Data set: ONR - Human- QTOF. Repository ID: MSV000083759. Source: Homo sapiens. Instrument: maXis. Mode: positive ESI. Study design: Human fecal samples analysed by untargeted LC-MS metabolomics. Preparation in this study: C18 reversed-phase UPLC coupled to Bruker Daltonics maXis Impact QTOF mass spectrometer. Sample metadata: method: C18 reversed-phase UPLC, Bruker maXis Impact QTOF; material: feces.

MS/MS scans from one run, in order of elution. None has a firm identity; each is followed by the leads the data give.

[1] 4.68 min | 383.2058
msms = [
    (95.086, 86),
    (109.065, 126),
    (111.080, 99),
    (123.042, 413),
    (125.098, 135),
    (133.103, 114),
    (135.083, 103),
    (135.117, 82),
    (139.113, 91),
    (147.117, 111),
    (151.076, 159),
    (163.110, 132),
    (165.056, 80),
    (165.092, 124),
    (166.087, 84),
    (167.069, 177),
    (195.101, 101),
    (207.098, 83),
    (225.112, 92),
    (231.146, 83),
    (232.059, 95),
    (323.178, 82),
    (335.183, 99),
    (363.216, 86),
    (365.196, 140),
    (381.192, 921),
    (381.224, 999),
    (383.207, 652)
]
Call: Tentative composition C18H32NaO7+. This scan alone may not settle the call.

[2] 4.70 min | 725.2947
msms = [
    (126.092, 29),
    (298.106, 17),
    (316.118, 713, "C17H18NO5+"),
    (317.123, 125),
    (318.123, 20),
    (328.120, 56, "C18H18NO5+"),
    (358.131, 19),
    (394.129, 22),
    (412.141, 27),
    (441.203, 351),
    (442.207, 111),
    (443.207, 21),
    (450.156, 62, "C25H24NO7+"),
    (451.164, 18),
    (453.203, 28),
    (468.167, 764),
    (469.171, 221),
    (470.171, 35),
    (510.182, 17),
    (575.240, 16),
    (582.199, 20),
    (593.251, 999, "C32H37N2O9+"),
    (594.254, 390),
    (595.258, 73),
    (595.351, 14),
    (635.262, 28),
    (707.281, 27),
    (725.294, 15, "C37H45N2O13+ precursor")
]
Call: Tentative composition C37H45N2O13+. (p = 0.65)

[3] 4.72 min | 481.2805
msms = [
    (145.101, 450, "C11H13+"),
    (159.116, 478, "C12H15+"),
    (161.134, 461, "C12H17+"),
    (171.118, 394, "C13H15+"),
    (173.133, 532, "C13H17+"),
    (187.148, 705, "C14H19+"),
    (227.143, 388, "C16H19O+"),
    (233.154, 393, "C15H21O2+"),
    (237.163, 403, "C18H21+"),
    (243.139, 679, "C16H19O2+"),
    (259.169, 380, "C17H23O2+"),
    (273.186, 408, "C18H25O2+"),
    (297.221, 513, "C21H29O+"),
    (303.160, 445, "C18H23O4+"),
    (309.185, 613),
    (315.232, 999, "C21H31O2+"),
    (325.217, 492),
    (327.197, 676),
    (339.233, 593, "C23H31O2+"),
    (351.197, 373, "C23H27O3+"),
    (367.228, 441, "C24H31O3+"),
    (369.209, 435, "C23H29O4+"),
    (375.255, 523, "C23H35O4+"),
    (385.239, 470, "C24H33O4+ (loss of C2H8O4)"),
    (403.249, 387, "C24H35O5+ (loss of C2H6O3)"),
    (479.230, 377),
    (479.262, 756),
    (481.278, 656, "C26H41O8+ precursor")
]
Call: Tentative composition C26H41O8+. This scan alone may not settle the call. (p = 0.75)

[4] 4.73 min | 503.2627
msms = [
    (97.065, 14, "C6H9O+"),
    (125.060, 13, "C7H9O2+"),
    (135.081, 14, "C9H11O+"),
    (137.060, 13, "C8H9O2+"),
    (147.116, 18),
    (149.096, 17),
    (161.094, 17, "C9H14NaO+"),
    (163.111, 13),
    (165.089, 25, "C8H14NaO2+"),
    (169.101, 16),
    (171.103, 21, "C9H15O3+"),
    (180.101, 16),
    (191.106, 13),
    (205.083, 13, "C10H14NaO3+"),
    (227.132, 15),
    (249.109, 19, "C12H18NaO4+"),
    (279.153, 14),
    (301.152, 13),
    (347.155, 13),
    (361.140, 24),
    (415.248, 16),
    (439.238, 17, "C23H35O8+ (loss of C3H5Na)"),
    (489.245, 22, "C25H38NaO8+ (loss of CH2)"),
    (500.254, 17),
    (500.287, 18),
    (501.234, 81),
    (501.294, 24),
    (503.263, 999, "C26H40NaO8+ precursor")
]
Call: Tentative composition C26H40NaO8+. This scan alone may not settle the call. (p = 0.76)

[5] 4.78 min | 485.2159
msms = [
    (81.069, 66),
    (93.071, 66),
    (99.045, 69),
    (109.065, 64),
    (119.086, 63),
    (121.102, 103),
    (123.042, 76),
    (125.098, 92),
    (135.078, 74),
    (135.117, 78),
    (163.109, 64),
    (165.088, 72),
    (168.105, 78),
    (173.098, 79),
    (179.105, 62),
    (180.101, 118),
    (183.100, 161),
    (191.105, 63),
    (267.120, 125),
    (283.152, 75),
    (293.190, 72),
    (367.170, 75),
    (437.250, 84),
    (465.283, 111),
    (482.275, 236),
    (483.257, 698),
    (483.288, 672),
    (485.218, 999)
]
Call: Tentative composition C25H34NaO8+. This scan alone may not settle the call.

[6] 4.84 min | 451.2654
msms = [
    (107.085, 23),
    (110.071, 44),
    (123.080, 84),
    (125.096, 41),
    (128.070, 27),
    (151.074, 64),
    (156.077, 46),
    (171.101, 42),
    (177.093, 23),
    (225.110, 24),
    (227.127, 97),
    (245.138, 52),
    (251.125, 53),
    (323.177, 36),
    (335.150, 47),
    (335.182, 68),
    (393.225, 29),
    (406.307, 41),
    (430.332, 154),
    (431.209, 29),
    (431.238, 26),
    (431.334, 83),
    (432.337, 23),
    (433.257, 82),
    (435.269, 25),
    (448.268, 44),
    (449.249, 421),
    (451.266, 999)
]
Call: Tentative composition C23H40NaO7+. This spectrum alone may not be enough to confirm it.

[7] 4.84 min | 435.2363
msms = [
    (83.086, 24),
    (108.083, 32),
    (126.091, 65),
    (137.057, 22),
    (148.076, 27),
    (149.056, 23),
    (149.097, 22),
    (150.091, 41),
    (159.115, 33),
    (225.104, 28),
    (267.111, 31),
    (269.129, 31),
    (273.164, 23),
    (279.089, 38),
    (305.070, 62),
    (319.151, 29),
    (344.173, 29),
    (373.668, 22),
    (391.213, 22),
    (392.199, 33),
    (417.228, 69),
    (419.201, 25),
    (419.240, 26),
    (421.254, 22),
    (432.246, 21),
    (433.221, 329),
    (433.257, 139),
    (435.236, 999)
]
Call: Tentative composition C22H36NaO7+. This scan alone may not settle the call.

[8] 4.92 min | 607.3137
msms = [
    (124.074, 63),
    (164.072, 33),
    (180.102, 999, "C10H14NO2+"),
    (181.105, 126),
    (182.082, 39),
    (287.138, 27),
    (301.155, 86, "C17H21N2O3+"),
    (302.160, 42),
    (303.171, 580, "C17H23N2O3+"),
    (304.172, 105),
    (305.174, 25),
    (315.134, 149),
    (316.139, 28),
    (317.150, 661),
    (318.152, 147),
    (319.164, 88),
    (330.096, 89, "C17H16NO6+"),
    (331.102, 25),
    (335.183, 36),
    (395.203, 21),
    (482.147, 42),
    (482.231, 97),
    (551.281, 21),
    (551.312, 22),
    (604.301, 33),
    (605.201, 22),
    (605.302, 150),
    (607.323, 308)
]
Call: Likely formula C33H42N4O7 ([M+H]+, ion C33H43N4O7+). Likely class: Tetrapyrroles and derivatives. (p = 0.85)

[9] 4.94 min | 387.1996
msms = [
    (83.086, 999, "C6H11+"),
    (97.064, 526, "C6H9O+"),
    (97.102, 412, "C7H13+"),
    (99.081, 390, "C6H11O+"),
    (105.070, 546, "C8H9+"),
    (107.048, 485, "C7H7O+"),
    (107.086, 612, "C8H11+"),
    (111.079, 444, "C7H11O+"),
    (119.086, 742, "C9H11+"),
    (125.060, 650, "C7H9O2+"),
    (125.097, 888, "C8H13O+"),
    (137.060, 584, "C8H9O2+"),
    (137.095, 403, "C9H13O+"),
    (145.100, 647, "C11H13+"),
    (147.115, 466),
    (149.096, 631, "C10H13O+"),
    (157.086, 873, "C8H13O3+"),
    (163.112, 501, "C11H15O+"),
    (173.097, 618, "C12H13O+"),
    (175.091, 431),
    (189.113, 378, "C9H17O4+"),
    (189.130, 463, "C13H17O+"),
    (213.115, 422, "C11H17O4+"),
    (246.109, 435),
    (341.145, 425),
    (359.085, 406),
    (373.203, 473),
    (385.210, 514)
]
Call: Likely formula C19H30O8 ([M+H]+, ion C19H31O8+). This scan alone may not settle the call. (p = 0.74)

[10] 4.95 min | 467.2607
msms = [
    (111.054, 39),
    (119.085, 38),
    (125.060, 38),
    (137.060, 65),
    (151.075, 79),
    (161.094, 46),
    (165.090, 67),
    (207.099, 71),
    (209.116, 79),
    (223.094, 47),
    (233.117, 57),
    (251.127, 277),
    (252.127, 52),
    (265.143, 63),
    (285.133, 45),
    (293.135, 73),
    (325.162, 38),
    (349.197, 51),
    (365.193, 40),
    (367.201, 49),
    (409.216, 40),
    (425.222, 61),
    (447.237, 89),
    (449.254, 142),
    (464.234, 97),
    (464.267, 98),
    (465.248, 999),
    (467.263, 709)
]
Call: Tentative composition C23H40NaO8+. This scan alone may not settle the call.

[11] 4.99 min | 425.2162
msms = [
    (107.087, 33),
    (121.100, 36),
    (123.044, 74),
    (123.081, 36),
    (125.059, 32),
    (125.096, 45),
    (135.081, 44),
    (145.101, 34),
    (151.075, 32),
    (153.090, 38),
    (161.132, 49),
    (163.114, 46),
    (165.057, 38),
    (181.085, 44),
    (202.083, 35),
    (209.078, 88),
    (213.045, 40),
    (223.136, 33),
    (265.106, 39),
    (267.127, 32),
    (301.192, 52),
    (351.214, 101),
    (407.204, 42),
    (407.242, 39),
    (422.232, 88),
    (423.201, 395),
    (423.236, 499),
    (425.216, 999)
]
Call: Tentative composition C20H34NaO8+. This spectrum alone may not be enough to confirm it.

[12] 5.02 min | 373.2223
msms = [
    (81.072, 900, "C6H9+"),
    (83.051, 479, "C5H7O+"),
    (83.087, 753, "C6H11+"),
    (93.071, 925, "C7H9+"),
    (95.087, 614, "C7H11+"),
    (97.068, 556),
    (97.103, 593),
    (105.072, 684, "C8H9+"),
    (107.085, 921, "C8H11+"),
    (111.082, 675, "C7H11O+"),
    (119.083, 368),
    (123.044, 401, "C7H7O2+"),
    (123.081, 782, "C8H11O+"),
    (125.097, 999, "C8H13O+"),
    (139.075, 733, "C8H11O2+"),
    (147.081, 417, "C10H11O+"),
    (149.096, 471, "C10H13O+"),
    (179.104, 393),
    (202.218, 503),
    (207.070, 450),
    (216.194, 479),
    (217.143, 536, "C11H21O4+"),
    (230.080, 377),
    (233.075, 491),
    (250.120, 385),
    (255.121, 438, "C13H19O5+"),
    (265.155, 377),
    (371.239, 516)
]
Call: Tentative composition C19H33O7+. (p = 0.76)

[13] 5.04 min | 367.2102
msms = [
    (93.071, 37, "C7H9+"),
    (95.050, 25, "C6H7O+"),
    (95.086, 49, "C7H11+"),
    (105.071, 35, "C8H9+"),
    (107.087, 30, "C8H11+"),
    (119.086, 25, "C9H11+"),
    (121.064, 24),
    (123.080, 24),
    (125.060, 28, "C7H9O2+"),
    (133.102, 46, "C10H13+"),
    (135.080, 32),
    (137.061, 24, "C8H9O2+"),
    (143.086, 26, "C11H11+"),
    (145.100, 47),
    (147.116, 42),
    (149.094, 21, "C8H14NaO+"),
    (165.090, 31),
    (171.117, 46),
    (185.131, 28),
    (187.147, 25),
    (213.165, 28, "C16H21+"),
    (307.186, 35, "C16H28NaO4+ (loss of C2H4O2)"),
    (308.190, 30),
    (349.203, 24, "C18H30NaO5+ (loss of H2O)"),
    (365.131, 22),
    (365.194, 163),
    (365.226, 119),
    (367.209, 999, "C18H32NaO6+ precursor")
]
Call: Tentative composition C18H32NaO6+. This scan alone may not settle the call. (p = 0.65)

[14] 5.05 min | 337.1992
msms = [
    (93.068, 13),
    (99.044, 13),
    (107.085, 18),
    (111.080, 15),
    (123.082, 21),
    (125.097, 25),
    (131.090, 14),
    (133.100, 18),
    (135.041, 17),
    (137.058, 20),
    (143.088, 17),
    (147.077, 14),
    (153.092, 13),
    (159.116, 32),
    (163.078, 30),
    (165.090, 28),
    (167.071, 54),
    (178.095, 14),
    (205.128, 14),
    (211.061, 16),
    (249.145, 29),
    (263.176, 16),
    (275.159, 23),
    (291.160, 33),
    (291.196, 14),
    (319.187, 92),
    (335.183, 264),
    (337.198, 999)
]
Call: Tentative composition C17H30NaO5+. This scan alone may not settle the call.

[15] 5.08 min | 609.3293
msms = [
    (124.077, 71, "C7H10NO+"),
    (125.097, 19),
    (126.093, 23),
    (164.070, 52),
    (180.102, 999, "C10H14NO2+"),
    (181.105, 122),
    (182.080, 106, "C9H12NO3+"),
    (259.181, 24),
    (287.138, 62),
    (301.161, 19),
    (303.171, 473, "C17H23N2O3+"),
    (304.174, 69),
    (317.150, 85),
    (318.159, 21),
    (335.180, 19),
    (347.157, 21),
    (351.173, 33),
    (361.176, 36),
    (365.193, 18),
    (395.212, 26),
    (484.246, 228),
    (485.249, 62),
    (486.253, 25),
    (493.233, 20),
    (593.324, 25),
    (606.324, 44),
    (607.311, 189),
    (609.329, 239, "C33H45N4O7+ precursor")
]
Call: Likely formula C33H44N4O7 ([M+H]+, ion C33H45N4O7+). Likely class: Tetrapyrroles and derivatives. (p = 0.83).
Ranked candidates for C33H44N4O7 [M+H]+: CCC1=C(C)C(Cc2[nH]c(Cc3[nH]c(CC4NC(=O)C(C)=C4CCO)c(C)c3CCC(=O)O)c(CCC(=O)O)c2C)NC1=O (0.30); CC=C1C(=O)NC(Cc2[nH]c(Cc3[nH]c(=CC4NC(=O)C(C)C4CC)c(=CO)c3CCC(=O)O)c(CCC(=O)O)c2C)C1C (0.04); CCC1C(=O)NC(Cc2[nH]c(Cc3[nH]c(C=C4NC(=O)C(C)C4CC)c(C)c3CCC(=O)O)c(CCC(=O)O)c2C)C1=CO (0.04); something else (0.62)
